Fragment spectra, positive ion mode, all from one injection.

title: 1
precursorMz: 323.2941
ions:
  - [55.018, 18, "C3H3O+"]
  - [55.055, 11, "C4H7+"]
  - [57.070, 11, "C4H9+"]
  - [67.055, 15, "C5H7+"]
  - [69.070, 10, "C5H9+"]
  - [79.054, 8, "C6H7+"]
  - [81.070, 21, "C6H9+"]
  - [83.049, 4, "C5H7O+"]
  - [83.086, 14, "C6H11+"]
  - [91.054, 8, "C7H7+"]
  - [93.070, 16, "C7H9+"]
  - [95.085, 19, "C7H11+"]
  - [97.101, 5, "C7H13+"]
  - [105.070, 7, "C8H9+"]
  - [107.085, 11, "C8H11+"]
  - [109.101, 14, "C8H13+"]
  - [111.080, 49, "C7H11O+"]
  - [119.085, 8, "C9H11+"]
  - [121.101, 12]
  - [123.117, 7, "C9H15+"]
  - [125.096, 9, "C8H13O+ (C13H26O lost)"]
  - [127.112, 6, "C8H15O+ (C13H24O lost)"]
  - [133.101, 16, "C10H13+ (C11H26O2 lost)"]
  - [135.117, 10, "C10H15+ (C11H24O2 lost)"]
  - [139.112, 8, "C9H15O+ (C12H24O lost)"]
  - [147.117, 10, "C11H15+ (C10H24O2 lost)"]
  - [149.133, 8, "C11H17+ (C10H22O2 lost)"]
  - [151.112, 9, "C10H15O+ (C11H24O lost)"]
  - [161.132, 6, "C12H17+ (C9H22O2 lost)"]
  - [165.127, 7, "C11H17O+ (C10H22O lost)"]
  - [179.143, 7, "C12H19O+ (C9H20O lost)"]
  - [231.211, 5]
  - [249.221, 7, "C17H29O+ (C4H10O lost)"]
  - [259.206, 7]
  - [277.216, 49]
  - [323.294, 100, "C21H39O2+ precursor"]
Interpretation: Ion formula probably C21H39O2+. It comes off at 7.8 min.

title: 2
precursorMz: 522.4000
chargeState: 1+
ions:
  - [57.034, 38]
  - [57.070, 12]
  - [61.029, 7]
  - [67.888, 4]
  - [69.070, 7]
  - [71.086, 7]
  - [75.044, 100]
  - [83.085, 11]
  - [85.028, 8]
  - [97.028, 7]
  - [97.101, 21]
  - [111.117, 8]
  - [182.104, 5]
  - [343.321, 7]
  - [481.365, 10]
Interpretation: Small ions: 111.117 C8H15+, 97.101 C7H13+, 97.028 C5H5O2+, 85.028 C4H5O2+, 83.085 C6H11+, 75.044 C3H7O2+, 71.086 C5H11+, 69.070 C5H9+, 61.029 C2H5O2+, 57.070 C4H9+. It comes off at 7.9 min.

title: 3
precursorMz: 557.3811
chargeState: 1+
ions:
  - [52.005, 6]
  - [56.021, 5]
  - [384.830, 9]
  - [430.274, 20]
  - [497.358, 66, "C30H50NaO4+ (C2H4O2 lost)"]
  - [557.381, 100, "C32H54NaO6+ precursor"]
Interpretation: Ion formula probably C32H54NaO6+. It comes off at 7.8 min.
Candidates for C32H54O6 [M+Na]+, with the chance of each: CC(=O)OC1CC2C3(C)CCC(O)C(C)(C)C3CCC2(C)C2(C)CCC(O)(C3(C)CCC(C(C)(C)O)O3)C12: 0.24; CC(=O)OC1CC2C(C)(CCC(O)C2(C)C)C2=CCC3(C)C(C(C)CC(O)C(O)C(C)(C)O)CCC3(C)C21: 0.04; something else: 0.72

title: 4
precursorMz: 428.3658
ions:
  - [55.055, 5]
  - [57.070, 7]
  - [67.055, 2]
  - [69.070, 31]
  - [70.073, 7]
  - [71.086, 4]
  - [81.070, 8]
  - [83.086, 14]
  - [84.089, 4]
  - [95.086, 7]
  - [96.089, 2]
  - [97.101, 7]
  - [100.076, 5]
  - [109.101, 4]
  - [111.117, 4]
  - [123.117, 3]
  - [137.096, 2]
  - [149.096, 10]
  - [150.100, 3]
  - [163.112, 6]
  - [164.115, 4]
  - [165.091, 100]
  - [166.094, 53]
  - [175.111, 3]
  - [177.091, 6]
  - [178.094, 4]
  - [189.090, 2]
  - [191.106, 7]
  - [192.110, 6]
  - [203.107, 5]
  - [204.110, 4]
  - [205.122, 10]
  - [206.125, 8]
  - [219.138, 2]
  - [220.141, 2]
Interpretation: Small ions: 165.091 C10H13O2+, 163.112 C11H15O+, 149.096 C10H13O+, 97.101 C7H13+, 95.086 C7H11+, 83.086 C6H11+, 81.070 C6H9+, 69.070 C5H9+, 57.070 C4H9+, 55.055 C4H7+. It comes off at 8.1 min.

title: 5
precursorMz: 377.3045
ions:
  - [57.070, 30, "C4H9+"]
  - [69.070, 4, "C5H9+"]
  - [71.086, 27, "C5H11+"]
  - [85.101, 21, "C6H13+"]
  - [86.060, 80]
  - [87.058, 2]
  - [87.063, 14]
  - [89.060, 100]
  - [107.070, 6, "C4H11O3+"]
  - [107.085, 2]
  - [117.070, 4]
  - [118.073, 3]
  - [119.085, 24, "C9H11+"]
  - [120.089, 12]
  - [131.086, 3]
  - [133.086, 43]
  - [145.101, 46, "C11H13+"]
  - [146.105, 32]
  - [149.107, 12]
  - [151.096, 7]
  - [157.101, 3]
  - [159.117, 15, "C12H15+"]
  - [160.120, 12]
  - [177.112, 5]
  - [185.133, 3]
  - [186.136, 2]
  - [191.144, 2]
  - [195.122, 41]
  - [231.157, 4]
  - [303.269, 4]
  - [331.263, 23, "C22H35O2+ (C2H6O lost)"]
  - [359.342, 27]
Interpretation: Composition C24H41O3+; not identified further. A better scan would help confirm this. It comes off at 7.4 min.

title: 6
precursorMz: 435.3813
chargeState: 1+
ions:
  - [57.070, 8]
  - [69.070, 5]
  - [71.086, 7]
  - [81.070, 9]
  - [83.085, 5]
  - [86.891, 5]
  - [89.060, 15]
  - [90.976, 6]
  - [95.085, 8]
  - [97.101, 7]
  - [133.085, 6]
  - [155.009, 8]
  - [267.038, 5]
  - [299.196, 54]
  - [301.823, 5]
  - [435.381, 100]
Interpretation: Small ions: 97.101 C7H13+, 95.085 C7H11+, 89.060 C4H9O2+, 83.085 C6H11+, 81.070 C6H9+, 71.086 C5H11+, 69.070 C5H9+. Often a marker: 89.060 (polyethylene glycol unit); isomers are possible. It comes off at 8.0 min.

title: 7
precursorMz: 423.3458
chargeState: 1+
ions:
  - [55.055, 10, "C4H7+"]
  - [57.034, 9, "C3H5O+"]
  - [57.070, 34, "C4H9+"]
  - [67.054, 9, "C5H7+"]
  - [69.070, 20, "C5H9+"]
  - [71.086, 39, "C5H11+"]
  - [81.070, 16, "C6H9+"]
  - [83.085, 29, "C6H11+"]
  - [85.101, 19, "C6H13+"]
  - [95.085, 24, "C7H11+"]
  - [97.065, 8, "C6H9O+"]
  - [97.101, 16, "C7H13+"]
  - [98.984, 45]
  - [107.085, 13, "C8H11+"]
  - [109.101, 19, "C8H13+"]
  - [111.116, 12, "C8H15+"]
  - [121.101, 12]
  - [123.116, 13, "C9H15+"]
  - [135.116, 12, "C10H15+"]
  - [137.132, 8, "C10H17+"]
  - [145.101, 14, "C11H13+"]
  - [147.117, 8, "C11H15+"]
  - [151.075, 15, "C9H11O2+"]
  - [155.010, 100]
  - [159.116, 12, "C12H15+"]
  - [161.131, 9]
  - [165.091, 16, "C10H13O2+"]
  - [173.132, 13, "C13H17+"]
  - [175.148, 9, "C13H19+"]
  - [177.090, 21, "C11H13O2+"]
  - [183.041, 70]
  - [183.114, 8]
  - [185.131, 8]
  - [189.165, 10, "C14H21+"]
  - [201.163, 12, "C15H21+"]
  - [405.341, 8]
Interpretation: Likely formula C26H46O4 ([M+H]+, ion C26H47O4+). A better scan would help confirm this. It comes off at 8.4 min.

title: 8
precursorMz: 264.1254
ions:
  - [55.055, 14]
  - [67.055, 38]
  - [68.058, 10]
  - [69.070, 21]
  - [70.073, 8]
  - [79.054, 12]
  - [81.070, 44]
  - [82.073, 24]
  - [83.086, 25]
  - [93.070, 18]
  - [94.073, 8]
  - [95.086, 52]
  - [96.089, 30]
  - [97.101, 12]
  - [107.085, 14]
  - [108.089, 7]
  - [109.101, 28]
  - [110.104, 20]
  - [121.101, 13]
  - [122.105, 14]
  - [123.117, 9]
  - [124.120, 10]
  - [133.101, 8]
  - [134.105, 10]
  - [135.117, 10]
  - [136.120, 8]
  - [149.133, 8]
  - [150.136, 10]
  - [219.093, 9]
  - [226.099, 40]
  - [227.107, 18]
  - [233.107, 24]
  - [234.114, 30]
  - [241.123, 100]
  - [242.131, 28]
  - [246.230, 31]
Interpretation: Losses from the precursor: CH2O to 234.114. Small ions: 149.133 C11H17+, 135.117 C10H15+, 133.101 C10H13+, 123.117 C9H15+, 109.101 C8H13+, 107.085 C8H11+, 97.101 C7H13+, 95.086 C7H11+, 93.070 C7H9+, 83.086 C6H11+, 81.070 C6H9+, 79.054 C6H7+, 69.070 C5H9+, 67.055 C5H7+, 55.055 C4H7+. It comes off at 7.8 min.

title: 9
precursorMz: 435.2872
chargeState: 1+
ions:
  - [55.055, 5, "C4H7+"]
  - [57.034, 8, "C3H5O+"]
  - [57.070, 5, "C4H9+"]
  - [67.055, 7, "C5H7+"]
  - [69.070, 10, "C5H9+"]
  - [71.086, 4]
  - [81.070, 14, "C6H9+"]
  - [83.086, 13, "C6H11+"]
  - [89.060, 5]
  - [95.086, 16, "C7H11+"]
  - [97.101, 14, "C7H13+"]
  - [98.984, 51, "H4O4P+"]
  - [107.086, 3]
  - [109.101, 9, "C8H13+"]
  - [111.117, 4, "C8H15+"]
  - [113.000, 16, "CH6O4P+"]
  - [121.102, 4]
  - [123.117, 3]
  - [127.016, 5, "C2H8O4P+"]
  - [137.133, 6, "C10H17+"]
  - [155.010, 100, "C3H8O5P+"]
  - [169.026, 17, "C4H10O5P+"]
  - [183.042, 95, "C5H12O5P+"]
  - [326.200, 2]
Interpretation: Likely formula C22H43O6P ([M+H]+, ion C22H44O6P+). A better scan would help confirm this. It comes off at 7.6 min.
Candidates for C22H43O6P [M+H]+, with the chance of each: CCCCCCCCC=CCCCCCCC=COCC(O)COP(=O)(O)OC (in silico): 0.12; something else: 0.88

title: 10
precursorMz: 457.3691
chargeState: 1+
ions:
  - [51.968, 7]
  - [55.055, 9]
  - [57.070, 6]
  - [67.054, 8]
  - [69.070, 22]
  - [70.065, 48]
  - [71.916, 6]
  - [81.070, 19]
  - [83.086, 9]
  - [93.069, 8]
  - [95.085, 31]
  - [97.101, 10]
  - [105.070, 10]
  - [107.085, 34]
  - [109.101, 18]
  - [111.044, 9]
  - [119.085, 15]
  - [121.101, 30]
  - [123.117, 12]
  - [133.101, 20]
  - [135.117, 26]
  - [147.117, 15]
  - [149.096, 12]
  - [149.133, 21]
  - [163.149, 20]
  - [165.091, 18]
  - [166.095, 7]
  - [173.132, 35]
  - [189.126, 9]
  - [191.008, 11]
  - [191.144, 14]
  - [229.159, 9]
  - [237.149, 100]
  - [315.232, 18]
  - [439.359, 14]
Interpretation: Losses from the precursor: H2O to 439.359. Small ions: 165.091 C10H13O2+, 163.149 C12H19+, 149.133 C11H17+, 149.096 C10H13O+, 147.117 C11H15+, 135.117 C10H15+, 133.101 C10H13+, 123.117 C9H15+, 119.085 C9H11+, 111.044 C6H7O2+, 109.101 C8H13+, 107.085 C8H11+, 105.070 C8H9+, 97.101 C7H13+, 95.085 C7H11+, 93.069 C7H9+, 83.086 C6H11+, 81.070 C6H9+, 70.065 C4H8N+, 69.070 C5H9+, 67.054 C5H7+, 57.070 C4H9+, 55.055 C4H7+. Often a marker: 70.065 (proline immonium); isomers are possible. It comes off at 7.5 min.

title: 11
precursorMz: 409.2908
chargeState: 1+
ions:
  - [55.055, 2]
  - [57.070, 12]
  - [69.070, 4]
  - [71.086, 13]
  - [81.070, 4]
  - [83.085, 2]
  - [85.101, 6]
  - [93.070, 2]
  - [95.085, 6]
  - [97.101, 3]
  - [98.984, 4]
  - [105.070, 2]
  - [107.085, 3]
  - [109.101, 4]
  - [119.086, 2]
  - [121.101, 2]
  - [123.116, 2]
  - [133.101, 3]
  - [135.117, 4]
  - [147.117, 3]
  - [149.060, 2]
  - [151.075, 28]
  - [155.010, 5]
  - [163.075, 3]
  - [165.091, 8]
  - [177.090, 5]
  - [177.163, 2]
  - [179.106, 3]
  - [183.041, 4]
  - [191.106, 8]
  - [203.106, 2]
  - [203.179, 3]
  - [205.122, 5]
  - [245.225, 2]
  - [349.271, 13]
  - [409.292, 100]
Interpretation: Losses from the precursor: C2H4O2 to 349.271. Small ions: 165.091 C10H13O2+, 151.075 C9H11O2+, 147.117 C11H15+, 135.117 C10H15+, 133.101 C10H13+, 119.086 C9H11+, 109.101 C8H13+, 107.085 C8H11+, 105.070 C8H9+, 97.101 C7H13+, 95.085 C7H11+, 93.070 C7H9+, 85.101 C6H13+, 83.085 C6H11+, 81.070 C6H9+, 71.086 C5H11+, 69.070 C5H9+, 57.070 C4H9+. Tentative formulas, best first: C19H41N2O7+ (88% of fragment height). It comes off at 7.8 min.

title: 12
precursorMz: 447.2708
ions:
  - [54.945, 5]
  - [55.055, 4, "C4H7+"]
  - [69.070, 7, "C5H9+"]
  - [80.053, 5]
  - [95.086, 7, "C7H11+"]
  - [97.101, 5, "C7H13+"]
  - [121.101, 6]
  - [137.059, 7, "C8H9O2+"]
  - [155.010, 8]
  - [183.041, 12]
  - [203.104, 10, "C11H16NaO2+"]
  - [203.765, 6]
  - [267.156, 65, "C13H24NaO4+ (C11H16O2 lost)"]
  - [281.972, 7]
  - [345.203, 100, "C19H30NaO4+ (C5H10O2 lost)"]
  - [345.244, 8]
  - [447.270, 14, "C24H40NaO6+ precursor"]
Interpretation: Likely formula C24H40O6 ([M+Na]+, ion C24H40NaO6+). A better scan would help confirm this. It comes off at 8.0 min.
Candidates for C24H40O6 [M+Na]+, with the chance of each: CCC(C)C(=O)OC1CC(C)CC2C=CC(C)C(CCC(O)CC(O)CC(=O)O)C21: 0.12; C=CC(C)C(CCC(O)CC(O)CC(=O)O)C1C(C)=CCCC1OC(=O)C(C)CC: 0.05; CCC(C)C(=O)OC1CCCC2C=CC(C)C(CCC(O)CC(O)CC(=O)OC)C21: 0.04; CCC(C)C(=O)OC1CC(C)(C)OC2CCC(C)C(CCC3CC(O)CC(=O)O3)C12: 0.03; CC(C)(C)C(=O)OCC1(CO)CC(=CCCCCCCCOC2CCCC2)C(=O)O1: 0.03; something else: 0.73

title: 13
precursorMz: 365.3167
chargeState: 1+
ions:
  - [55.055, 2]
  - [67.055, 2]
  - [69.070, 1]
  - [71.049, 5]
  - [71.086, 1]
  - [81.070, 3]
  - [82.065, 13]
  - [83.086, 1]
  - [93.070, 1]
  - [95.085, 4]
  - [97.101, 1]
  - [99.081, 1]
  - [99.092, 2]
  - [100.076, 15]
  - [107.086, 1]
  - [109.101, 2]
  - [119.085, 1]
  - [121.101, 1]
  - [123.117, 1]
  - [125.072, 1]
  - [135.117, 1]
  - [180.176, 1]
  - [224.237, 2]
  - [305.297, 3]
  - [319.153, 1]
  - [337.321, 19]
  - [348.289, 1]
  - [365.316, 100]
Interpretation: Losses from the precursor: CO to 337.321, C2H4O2 to 305.297. Tentative formulas, best first: C22H41N2O2+ (95% of fragment height). The first would be C22H40N2O2 as [M+H]+. If C22H41N2O2+: assigned ions: 337.321 C21H41N2O+, 224.237 C15H30N+, 135.117 C10H15+, 123.117 C9H15+, 119.085 C9H11+, 109.101 C8H13+, 100.076 C5H10NO+, 99.092 C5H11N2+, 97.101 C7H13+, 95.085 C7H11+, 83.086 C6H11+, 82.065 C5H8N+, 81.070 C6H9+, 71.049 C4H7O+, 69.070 C5H9+, 67.055 C5H7+, 55.055 C4H7+. It comes off at 7.5 min.

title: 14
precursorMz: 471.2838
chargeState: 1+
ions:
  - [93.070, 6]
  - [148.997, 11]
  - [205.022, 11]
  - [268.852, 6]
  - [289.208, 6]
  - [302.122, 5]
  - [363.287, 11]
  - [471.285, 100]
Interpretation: Composition C23H45NaO6P+; not identified further. This ion alone may not settle the call. It comes off at 8.4 min.

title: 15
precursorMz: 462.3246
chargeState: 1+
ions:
  - [57.034, 8, "C3H5O+"]
  - [57.070, 9, "C4H9+"]
  - [71.086, 8, "C5H11+"]
  - [73.029, 4]
  - [74.006, 6, "C2H4NS+"]
  - [76.022, 6, "C2H6NS+"]
  - [81.070, 5, "C6H9+"]
  - [83.086, 4]
  - [87.026, 5, "C4H7S+"]
  - [89.006, 8, "C3H5OS+"]
  - [95.085, 7, "C7H11+"]
  - [101.060, 16, "C5H9O2+"]
  - [107.016, 5, "C3H7O2S+"]
  - [109.101, 5, "C8H13+"]
  - [114.037, 5, "C5H8NS+"]
  - [115.021, 8, "C5H7OS+"]
  - [116.070, 9, "C5H10NO2+"]
  - [132.047, 8, "C5H10NOS+"]
  - [133.032, 33, "C5H9O2S+"]
  - [148.042, 54, "C5H10NO2S+"]
  - [149.027, 12, "C5H9O3S+"]
  - [150.058, 28, "C5H12NO2S+"]
  - [179.037, 13, "C6H11O4S+"]
  - [188.074, 9, "C8H14NO2S+"]
  - [189.058, 4]
  - [206.084, 6, "C8H16NO3S+"]
  - [207.068, 100, "C8H15O4S+"]
  - [224.095, 45, "C8H18NO4S+"]
  - [256.264, 30, "C16H34NO+"]
  - [280.264, 6, "C18H34NO+ (C6H14O4S lost)"]
  - [312.237, 5]
  - [313.273, 21, "C19H37O3+ (C5H11NO2S lost)"]
  - [326.270, 6]
  - [354.300, 41, "C21H40NO3+ (C3H8O2S lost)"]
  - [386.272, 57, "C21H40NO3S+ (C3H8O2 lost)"]
  - [398.273, 6, "C22H40NO3S+ (C2H8O2 lost)"]
Interpretation: Likely formula C24H47NO5S ([M+H]+, ion C24H48NO5S+). Class: Carboxylic acids and derivatives. It comes off at 7.6 min.
Candidates for C24H47NO5S [M+H]+, with the chance of each: CCCCCCCCCCCCCCCC(=O)NC(CSCC(O)CO)C(=O)OCC (in silico): 0.21; something else: 0.79

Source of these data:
Source given for the study: environmental samples
Instrument: Q Exactive
Preparation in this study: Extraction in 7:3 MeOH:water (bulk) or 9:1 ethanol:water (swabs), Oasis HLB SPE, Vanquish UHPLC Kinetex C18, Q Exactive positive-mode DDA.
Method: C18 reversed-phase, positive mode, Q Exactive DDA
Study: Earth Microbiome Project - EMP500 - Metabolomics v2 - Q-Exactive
